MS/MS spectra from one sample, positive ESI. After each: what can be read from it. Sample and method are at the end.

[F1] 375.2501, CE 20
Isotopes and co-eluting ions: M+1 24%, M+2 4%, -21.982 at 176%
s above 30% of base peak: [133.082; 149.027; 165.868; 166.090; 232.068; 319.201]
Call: The ion is C21H36NaO4+. This ion alone may not settle the call. Elutes at 2.1 min.

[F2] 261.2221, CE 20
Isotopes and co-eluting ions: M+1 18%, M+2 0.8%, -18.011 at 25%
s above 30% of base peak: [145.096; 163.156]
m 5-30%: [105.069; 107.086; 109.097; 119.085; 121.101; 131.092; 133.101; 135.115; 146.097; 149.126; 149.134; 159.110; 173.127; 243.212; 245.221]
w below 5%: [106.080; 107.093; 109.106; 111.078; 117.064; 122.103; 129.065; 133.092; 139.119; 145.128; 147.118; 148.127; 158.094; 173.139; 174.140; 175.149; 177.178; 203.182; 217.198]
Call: The ion is C18H29O+. Possibly formed in the source. Some main peaks are unassigned, so the spectrum may be mixed. Elutes at 2.0 min.

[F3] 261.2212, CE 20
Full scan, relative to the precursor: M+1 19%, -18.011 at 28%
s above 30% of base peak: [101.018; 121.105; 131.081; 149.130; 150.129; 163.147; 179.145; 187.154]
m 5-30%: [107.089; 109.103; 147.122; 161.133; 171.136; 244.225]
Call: The ion is C18H29O+. Possibly formed in the source. Some main peaks are unassigned, so the spectrum may be mixed. Elutes at 2.1 min.

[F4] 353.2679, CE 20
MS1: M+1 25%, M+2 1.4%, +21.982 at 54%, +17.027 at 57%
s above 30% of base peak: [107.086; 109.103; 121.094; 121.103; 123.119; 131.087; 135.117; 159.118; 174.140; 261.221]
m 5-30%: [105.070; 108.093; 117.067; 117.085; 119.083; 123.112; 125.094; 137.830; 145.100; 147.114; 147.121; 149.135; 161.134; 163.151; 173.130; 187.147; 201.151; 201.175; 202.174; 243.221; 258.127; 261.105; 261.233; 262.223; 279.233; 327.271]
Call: The ion is C21H37O4+. Some main peaks are unassigned, so the spectrum may be mixed. Elutes at 2.0 min.

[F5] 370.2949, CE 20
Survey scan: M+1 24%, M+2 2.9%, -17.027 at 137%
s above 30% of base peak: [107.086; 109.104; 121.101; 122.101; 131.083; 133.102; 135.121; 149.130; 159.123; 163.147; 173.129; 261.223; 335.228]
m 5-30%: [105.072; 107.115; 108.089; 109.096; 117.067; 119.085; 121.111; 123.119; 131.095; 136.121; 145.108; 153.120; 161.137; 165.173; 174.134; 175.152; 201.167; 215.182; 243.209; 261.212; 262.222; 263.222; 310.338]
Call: Best ion formula, uncertain: C21H40NO4+. Some main peaks are unassigned, so the spectrum may be mixed. Elutes at 2.1 min.

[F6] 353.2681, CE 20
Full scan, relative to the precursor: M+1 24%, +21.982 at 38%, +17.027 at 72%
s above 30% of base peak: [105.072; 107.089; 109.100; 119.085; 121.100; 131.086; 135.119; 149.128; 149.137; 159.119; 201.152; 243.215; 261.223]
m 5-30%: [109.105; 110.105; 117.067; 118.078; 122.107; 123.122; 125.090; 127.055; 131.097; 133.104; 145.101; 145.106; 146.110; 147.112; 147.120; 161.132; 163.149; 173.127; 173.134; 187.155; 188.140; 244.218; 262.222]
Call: The ion is C21H37O4+. This scan alone may not settle the call. Some main peaks are unassigned, so the spectrum may be mixed. Elutes at 2.1 min.

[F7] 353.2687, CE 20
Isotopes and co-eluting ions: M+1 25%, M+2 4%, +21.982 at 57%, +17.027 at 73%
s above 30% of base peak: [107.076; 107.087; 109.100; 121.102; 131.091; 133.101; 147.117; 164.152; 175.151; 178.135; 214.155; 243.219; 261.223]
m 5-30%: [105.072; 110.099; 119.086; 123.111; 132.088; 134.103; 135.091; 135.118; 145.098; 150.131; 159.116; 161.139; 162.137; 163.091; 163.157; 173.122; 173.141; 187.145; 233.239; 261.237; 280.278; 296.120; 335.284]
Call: The ion is C21H37O4+. This scan alone may not settle the call. Some main peaks are unassigned, so the spectrum may be mixed. Elutes at 2.1 min.

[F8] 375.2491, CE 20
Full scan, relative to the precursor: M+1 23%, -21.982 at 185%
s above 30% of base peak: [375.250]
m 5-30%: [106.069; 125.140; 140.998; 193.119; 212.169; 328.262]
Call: Best ion formula, uncertain: C21H36NaO4+. This ion alone may not settle the call. Elutes at 2.0 min.

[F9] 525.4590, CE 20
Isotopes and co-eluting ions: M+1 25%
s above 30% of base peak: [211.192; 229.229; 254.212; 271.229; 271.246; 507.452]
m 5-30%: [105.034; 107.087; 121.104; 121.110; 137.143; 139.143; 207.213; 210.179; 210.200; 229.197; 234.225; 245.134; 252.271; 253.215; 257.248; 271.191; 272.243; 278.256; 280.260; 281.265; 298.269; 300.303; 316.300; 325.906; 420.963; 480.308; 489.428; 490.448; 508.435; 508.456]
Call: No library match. No formula scored well. Precursor loses H2O to 507.452. Fragments with one fitting formula: 107.087 C8H11+. Elutes at 2.1 min.

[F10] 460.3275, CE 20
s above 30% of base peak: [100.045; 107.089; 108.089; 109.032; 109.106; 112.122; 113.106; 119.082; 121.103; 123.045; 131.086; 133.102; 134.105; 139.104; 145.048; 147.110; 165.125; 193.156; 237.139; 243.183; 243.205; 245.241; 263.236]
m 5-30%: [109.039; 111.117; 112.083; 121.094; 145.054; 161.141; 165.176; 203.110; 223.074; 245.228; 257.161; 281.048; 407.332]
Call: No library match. No formula scored well. Fragments with one fitting formula: 161.141 C6H17N4O+, 131.086 C10H11+, 113.106 C6H13N2+, 111.117 C8H15+. Elutes at 2.1 min.

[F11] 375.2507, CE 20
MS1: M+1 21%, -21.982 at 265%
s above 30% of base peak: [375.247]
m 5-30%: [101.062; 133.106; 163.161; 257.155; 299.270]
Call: Best ion formula, uncertain: C21H36NaO4+. This ion alone may not settle the call. Elutes at 2.0 min.

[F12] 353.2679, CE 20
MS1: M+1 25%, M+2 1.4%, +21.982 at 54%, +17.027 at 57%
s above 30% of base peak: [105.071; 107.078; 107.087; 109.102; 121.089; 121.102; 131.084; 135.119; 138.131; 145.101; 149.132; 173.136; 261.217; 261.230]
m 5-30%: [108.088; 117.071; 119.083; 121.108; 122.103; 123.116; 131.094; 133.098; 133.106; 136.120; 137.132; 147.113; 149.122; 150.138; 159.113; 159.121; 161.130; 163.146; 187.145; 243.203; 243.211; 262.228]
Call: The ion is C21H37O4+. Some main peaks are unassigned, so the spectrum may be mixed. Elutes at 2.0 min.

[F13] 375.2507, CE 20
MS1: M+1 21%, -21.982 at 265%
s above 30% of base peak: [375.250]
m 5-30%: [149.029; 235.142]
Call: The ion is C21H36NaO4+. This ion alone may not settle the call. Elutes at 2.1 min.

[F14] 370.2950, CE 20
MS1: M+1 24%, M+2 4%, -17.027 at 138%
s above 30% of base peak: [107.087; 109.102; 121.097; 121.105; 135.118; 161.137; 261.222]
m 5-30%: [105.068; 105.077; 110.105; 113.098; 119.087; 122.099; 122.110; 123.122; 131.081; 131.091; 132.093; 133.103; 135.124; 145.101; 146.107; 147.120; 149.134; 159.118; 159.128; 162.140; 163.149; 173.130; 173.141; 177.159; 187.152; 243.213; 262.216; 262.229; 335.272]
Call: Likely formula C21H36O4 ([M+NH4]+, ion C21H40NO4+). Elutes at 2.1 min.
Assigned peaks: m/z 107.087 C8H11+; m/z 109.102 C8H13+; m/z 113.098 C7H13O+; m/z 133.103 C10H13+; m/z 135.118 C10H15+; m/z 145.101 C11H13+; m/z 159.118 C12H15+; m/z 163.149 C12H19+; m/z 243.213 C18H27+; m/z 261.222 C18H29O+

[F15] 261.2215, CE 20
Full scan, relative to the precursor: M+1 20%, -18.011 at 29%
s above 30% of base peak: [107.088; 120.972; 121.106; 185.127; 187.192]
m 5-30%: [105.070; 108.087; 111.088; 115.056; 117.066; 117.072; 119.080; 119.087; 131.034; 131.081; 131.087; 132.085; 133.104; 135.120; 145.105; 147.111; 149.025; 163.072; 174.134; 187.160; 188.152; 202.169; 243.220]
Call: The ion is C18H29O+. Possibly formed in the source. Some main peaks are unassigned, so the spectrum may be mixed. Elutes at 2.1 min.

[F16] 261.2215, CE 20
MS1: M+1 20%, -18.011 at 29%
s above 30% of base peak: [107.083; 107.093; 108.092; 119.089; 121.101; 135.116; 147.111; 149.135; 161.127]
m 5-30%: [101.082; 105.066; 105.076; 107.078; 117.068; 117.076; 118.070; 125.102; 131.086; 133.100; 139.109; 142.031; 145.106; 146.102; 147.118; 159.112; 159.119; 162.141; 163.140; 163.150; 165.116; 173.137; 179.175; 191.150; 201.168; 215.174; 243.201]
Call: The ion is C18H29O+. Possibly formed in the source. Some main peaks are unassigned, so the spectrum may be mixed. Elutes at 2.0 min.

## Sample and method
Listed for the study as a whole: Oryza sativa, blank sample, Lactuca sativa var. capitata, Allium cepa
MS platform: Waters Xevo G2 Q-Tof
Sample: tissue: fruit storage parenchyma(fruit flesh); organism: Cucurbita pepo var. melopepo
Study: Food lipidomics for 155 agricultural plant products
